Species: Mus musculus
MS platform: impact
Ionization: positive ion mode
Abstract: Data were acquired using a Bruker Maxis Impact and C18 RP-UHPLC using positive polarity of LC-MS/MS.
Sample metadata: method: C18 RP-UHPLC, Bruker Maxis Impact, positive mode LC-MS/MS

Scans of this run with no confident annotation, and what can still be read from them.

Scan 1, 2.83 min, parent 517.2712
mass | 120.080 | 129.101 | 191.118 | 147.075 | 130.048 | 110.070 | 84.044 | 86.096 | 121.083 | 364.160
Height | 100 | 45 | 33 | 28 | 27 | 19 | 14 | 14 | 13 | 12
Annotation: Small ions: 147.075 C5H11N2O3+, 130.048 C5H8NO3+, 120.080 C8H10N+, 86.096 C5H12N+, 84.044 C4H6NO+. Possible markers: 120.080 (phenylalanine immonium).

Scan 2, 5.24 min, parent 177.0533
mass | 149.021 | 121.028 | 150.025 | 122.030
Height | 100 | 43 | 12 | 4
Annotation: [M+H-H2O]+ of C10H10O4; best candidate, uncertain: Monoethyl phthalate, CCOC(=O)c1ccccc1C(=O)O. Class: Benzene and substituted derivatives. (p = 0.60).
Chance of each structure for C10H10O4 [M+H-H2O]+: Monoethyl phthalate, CCOC(=O)c1ccccc1C(=O)O, p=60%; not listed, p=40%
Peaks: 121.028 C7H5O2+ (loss of C3H4O); 149.021 C8H5O3+ (loss of C2H4)

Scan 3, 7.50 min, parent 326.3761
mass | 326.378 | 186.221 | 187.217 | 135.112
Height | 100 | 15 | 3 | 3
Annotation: Tentatively Didecyl-dimethylammonium, CCCCCCCCCC[N+](C)(C)CCCCCCCCCC or a related isomer (C22H48N, [M]+). Class: Organonitrogen compounds. (p = 0.68).
Chance of each structure for C22H48N [M]+: Didecyl-dimethylammonium, CCCCCCCCCC[N+](C)(C)CCCCCCCCCC, p=68%; not listed, p=32%
Peaks: 186.221 C12H28N+; 326.378 C22H48N+ (precursor)

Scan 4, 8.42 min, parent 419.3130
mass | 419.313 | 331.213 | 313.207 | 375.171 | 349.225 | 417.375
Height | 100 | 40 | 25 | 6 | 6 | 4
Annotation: Tentative composition C22H39N6O2+.
